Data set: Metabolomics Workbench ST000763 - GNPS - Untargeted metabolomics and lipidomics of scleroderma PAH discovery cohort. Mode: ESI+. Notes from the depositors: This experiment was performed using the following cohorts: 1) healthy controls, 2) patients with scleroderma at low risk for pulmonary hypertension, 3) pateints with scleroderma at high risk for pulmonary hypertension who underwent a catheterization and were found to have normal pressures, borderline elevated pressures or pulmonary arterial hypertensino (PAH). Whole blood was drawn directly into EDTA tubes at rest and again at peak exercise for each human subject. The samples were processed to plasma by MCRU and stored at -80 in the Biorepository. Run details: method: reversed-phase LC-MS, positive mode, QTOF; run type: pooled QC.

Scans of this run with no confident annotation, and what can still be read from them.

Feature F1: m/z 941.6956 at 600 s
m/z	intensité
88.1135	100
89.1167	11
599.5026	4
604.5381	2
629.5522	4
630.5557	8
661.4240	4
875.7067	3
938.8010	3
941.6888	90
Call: Composition C59H98KO6+; not identified further. This ion alone may not settle the call.

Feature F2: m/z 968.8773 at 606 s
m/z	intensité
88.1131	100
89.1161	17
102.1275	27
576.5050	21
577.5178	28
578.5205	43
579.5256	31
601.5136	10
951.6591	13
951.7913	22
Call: Small ions: 102.1275 C6H16N+, 88.1131 C5H14N+.

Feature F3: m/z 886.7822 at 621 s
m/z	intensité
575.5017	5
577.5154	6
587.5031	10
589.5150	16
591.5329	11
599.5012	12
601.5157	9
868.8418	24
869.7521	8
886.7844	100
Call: Composition C56H104NO6+; not identified further.

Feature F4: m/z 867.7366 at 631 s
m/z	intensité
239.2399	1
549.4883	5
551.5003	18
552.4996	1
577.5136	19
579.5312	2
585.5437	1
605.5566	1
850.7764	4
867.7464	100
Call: Best ion formula, uncertain: C56H99O6+. This scan alone may not settle the call.

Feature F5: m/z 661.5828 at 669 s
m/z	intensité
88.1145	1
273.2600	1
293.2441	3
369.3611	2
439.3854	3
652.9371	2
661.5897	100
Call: Best ion formula, uncertain: C44H78NaO2+. This ion alone may not settle the call.

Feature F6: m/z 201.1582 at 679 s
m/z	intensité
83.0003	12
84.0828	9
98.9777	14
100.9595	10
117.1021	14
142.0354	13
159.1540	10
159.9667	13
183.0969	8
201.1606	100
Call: Small ions: 117.1021 C5H13N2O+.

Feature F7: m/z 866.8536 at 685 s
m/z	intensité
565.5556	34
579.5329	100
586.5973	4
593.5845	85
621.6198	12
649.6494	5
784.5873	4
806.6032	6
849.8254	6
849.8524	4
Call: Best ion formula, uncertain: C55H112NO5+. Class: Glycerolipids. This scan alone may not settle the call. Confidence 0.77.
Assigned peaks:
  565.5556 C37H73O3+
  593.5845 C39H77O3+
  621.6198 C41H81O3+
  649.6494 C43H85O3+
  849.8254 C55H109O5+ loss of NH3

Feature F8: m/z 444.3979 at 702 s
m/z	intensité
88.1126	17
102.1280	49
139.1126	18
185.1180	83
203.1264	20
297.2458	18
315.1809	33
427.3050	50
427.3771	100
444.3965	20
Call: Small ions: 139.1126 C9H15O+, 102.1280 C6H16N+, 88.1126 C5H14N+.

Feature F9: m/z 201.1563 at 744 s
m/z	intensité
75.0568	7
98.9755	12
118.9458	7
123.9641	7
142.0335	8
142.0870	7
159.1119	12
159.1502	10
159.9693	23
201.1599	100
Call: Unknown.

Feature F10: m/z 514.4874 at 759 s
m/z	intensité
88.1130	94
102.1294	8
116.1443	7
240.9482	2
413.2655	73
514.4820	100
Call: Small ions: 116.1443 C7H18N+, 88.1130 C5H14N+.

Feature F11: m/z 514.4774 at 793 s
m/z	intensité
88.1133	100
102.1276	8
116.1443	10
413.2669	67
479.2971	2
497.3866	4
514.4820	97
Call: Small ions: 116.1443 C7H18N+, 102.1276 C6H16N+, 88.1133 C5H14N+.

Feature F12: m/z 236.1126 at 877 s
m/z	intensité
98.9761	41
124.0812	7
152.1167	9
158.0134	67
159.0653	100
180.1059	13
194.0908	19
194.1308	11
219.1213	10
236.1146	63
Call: Best ion formula, uncertain: C9H18NO6+. The call may need more than this one scan.

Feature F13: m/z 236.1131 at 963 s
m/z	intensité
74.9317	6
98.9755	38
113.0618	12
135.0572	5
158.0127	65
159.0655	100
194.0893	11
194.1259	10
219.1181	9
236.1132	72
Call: Best ion formula, uncertain: C9H18NO6+. The call may need more than this one scan.

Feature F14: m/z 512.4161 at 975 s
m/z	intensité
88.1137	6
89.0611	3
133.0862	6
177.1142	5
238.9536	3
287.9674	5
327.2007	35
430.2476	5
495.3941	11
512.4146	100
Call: Best ion formula, uncertain: C26H58NO8+. The call may need more than this one scan. Confidence 0.63.
Ranked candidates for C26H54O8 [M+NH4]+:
  Dodecylheptaglycol, CCCCCCCCCCCCOCCOCCOCCOCCOCCOCCOCCO 33%
  other 67%
Assigned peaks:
  133.0862 C6H13O3+
  177.1142 C11H15NO+•
  327.2007 C14H31O8+ loss of C12H27N
  512.4146 precursor

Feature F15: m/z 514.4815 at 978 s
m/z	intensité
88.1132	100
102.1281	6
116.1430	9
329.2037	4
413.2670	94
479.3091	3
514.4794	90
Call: Small ions: 116.1430 C7H18N+, 102.1281 C6H16N+, 88.1132 C5H14N+.
